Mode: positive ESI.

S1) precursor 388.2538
(371.228) 213 = C16H35O9+ loss of NH3
(371.106) 72
(329.120) 53
(327.201) 23
(313.147) 58
(295.190) 25
(278.182) 23
(277.179) 86
(177.112) 152 = C8H17O4+ from *CCOCCOCCOCCO
(137.060) 54 = C8H9O2+
(133.086) 643 = C6H13O3+ from *CCOCCOCCO
(116.071) 48
(104.071) 63
(95.086) 22
(89.060) 999 = C4H9O2+ from *CCOCCO
(87.044) 22
(62.060) 96
(59.061) 72
Annotation?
[M+NH4]+ of C16H34O9, probably Octaethylene glycol, OCCOCCOCCOCCOCCOCCOCCOCCO. Retention 4.0 min.
Structure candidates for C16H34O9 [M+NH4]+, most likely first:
  Octaethylene glycol, OCCOCCOCCOCCOCCOCCOCCOCCO, p=0.87
  something else, p=0.13

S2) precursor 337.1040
(337.105) 999 = precursor
(319.227) 669
(189.112) 156
(177.127) 165
(175.112) 128 = C12H15O+
(165.127) 228
(135.080) 189 = C9H11O+
(125.096) 390 = C8H13O+
(119.086) 168 = C9H11+
(109.065) 227 = C7H9O+
(107.085) 186 = C8H11+
(97.101) 370 = C7H13+
(83.086) 200 = C6H11+
(81.070) 156 = C6H9+
(67.055) 138 = C5H7+
(57.070) 142 = C4H9+
(57.034) 131 = C3H5O+
(55.055) 180 = C4H7+
Identity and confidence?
C18H18NaO5+; most likely C18H18O5 as [M+Na]+. No structure assigned. A better scan would help confirm this. Retention 4.1 min.

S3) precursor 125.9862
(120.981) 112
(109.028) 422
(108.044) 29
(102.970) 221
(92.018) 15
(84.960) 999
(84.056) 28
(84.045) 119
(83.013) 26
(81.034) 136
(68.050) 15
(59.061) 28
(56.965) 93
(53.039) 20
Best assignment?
Reads as inorganic or metal-containing ion. Retention 4.1 min.

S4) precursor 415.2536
(357.202) 93
(351.251) 22
(351.125) 24
(337.237) 70
(333.269) 117
(332.266) 22
(320.230) 46
(319.226) 120
(206.154) 52
(177.112) 97 = C8H17O4+ from *CCOCCOCCOCCO
(165.128) 20
(133.086) 514 = C6H13O3+ from *CCOCCOCCO
(133.065) 176 = C9H9O+
(125.096) 40
(119.086) 169 = C9H11+
(89.060) 999 = C4H9O2+ from *CCOCCO
(87.044) 94 = C4H7O2+
(73.029) 136 = C3H5O2+
What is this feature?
[M+H]+ of C18H38O10, probably Nonaethylene glycol, OCCOCCOCCOCCOCCOCCOCCOCCOCCO. Retention 4.1 min.
Structure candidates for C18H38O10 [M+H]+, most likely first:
  Nonaethylene glycol, OCCOCCOCCOCCOCCOCCOCCOCCOCCO, p=0.84
  something else, p=0.16

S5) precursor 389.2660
(389.267) 999 = precursor
(372.260) 11
(371.256) 109 = C22H36NaO3+ loss of H2O
(133.086) 8
(89.060) 14
Identity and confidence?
C22H38NaO4+; most likely C22H38O4 as [M+Na]+. No structure assigned. A better scan would help confirm this. Retention 4.1 min.
Structure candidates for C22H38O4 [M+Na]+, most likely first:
  C=CC(O)(CC=CC1C(O)CC(=O)C1CCCCCCCO)CCCC, p=0.18
  CCCCCC(O)C=CC1C(CCCCCCC(=O)O)=C(CC)CC1O, p=0.06
  7-[2-(3-hydroxydec-1-enyl)-5-oxocyclopentyl]heptanoic acid, CCCCCCCC(O)C=CC1CCC(=O)C1CCCCCCC(=O)O, p=0.05
  CCCCC(C)(O)CC=CC1C(O)CC(=O)C1CCCCCCC(C)=O, p=0.04
  something else, p=0.67

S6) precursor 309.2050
(295.190) 182 = C17H27O4+ loss of CH2
(277.179) 509 = C17H25O3+ loss of CH4O
(249.185) 127 = C16H25O2+ loss of C2H4O2
(231.174) 130 = C16H23O+ loss of C2H6O3
(213.164) 38
(203.179) 89 = C15H23+
(175.112) 55 = C12H15O+
(161.096) 60 = C11H13O+
(149.096) 39
(147.117) 53 = C11H15+
(138.063) 42
(137.060) 999 = C8H9O2+
(135.117) 44 = C10H15+
(125.060) 43 = C7H9O2+
(121.101) 38
(111.044) 133 = C6H7O2+
(95.086) 42 = C7H11+
(81.070) 82 = C6H9+
What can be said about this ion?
C18H29O4+; most likely C18H28O4 as [M+H]+. No structure assigned. Retention 4.1 min.

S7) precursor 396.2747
(312.217) 299 = C17H30NO4+ loss of C5H8O
(304.235) 223
(303.231) 514 = C20H31O2+ loss of C2H7NO3
(295.210) 97
(294.206) 999 = C17H28NO3+
(275.237) 58 = C19H31O+
(205.159) 51 = C14H21O+
(180.146) 46
(179.143) 292 = C12H19O+
(177.127) 49 = C12H17O+
(129.091) 47 = C7H13O2+
(123.080) 162 = C8H11O+
(121.101) 67 = C9H13+
(119.086) 54 = C9H11+
(107.085) 50 = C8H11+
(95.086) 77 = C7H11+
(93.070) 52 = C7H9+
(81.070) 77 = C6H9+
Which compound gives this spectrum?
The ion is C22H38NO5+. A better scan would help confirm this. Retention 4.1 min.

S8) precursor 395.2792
(395.280) 999 = precursor
(304.236) 64
(303.231) 769 = C20H31O2+ loss of C3H8O3
(294.206) 101
(275.236) 85 = C19H31O+
(247.170) 47 = C16H23O2+
(224.164) 55
(205.158) 85 = C14H21O+
(179.143) 670 = C12H19O+
(177.127) 65 = C12H17O+
(123.081) 143 = C8H11O+
(119.086) 61 = C9H11+
(109.065) 50 = C7H9O+
(107.085) 54 = C8H11+
(95.085) 71 = C7H11+
(93.070) 52 = C7H9+
(81.070) 66 = C6H9+
(71.086) 48 = C5H11+
Which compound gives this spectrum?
C23H39O5+; most likely C23H38O5 as [M+H]+. No structure assigned. Retention 4.1 min.
Structure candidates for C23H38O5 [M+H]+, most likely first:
  CCCCCc1oc(C=CCCCCCCC(=O)OCC(O)CO)c(C)c1C (in silico), p=0.12
  something else, p=0.88

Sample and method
Source given for the study: environmental samples
Instrument: Q Exactive
Preparation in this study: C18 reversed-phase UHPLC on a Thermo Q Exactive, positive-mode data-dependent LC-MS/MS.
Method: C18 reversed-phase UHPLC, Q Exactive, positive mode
Project: EMP 500 Metabolomics
Tags: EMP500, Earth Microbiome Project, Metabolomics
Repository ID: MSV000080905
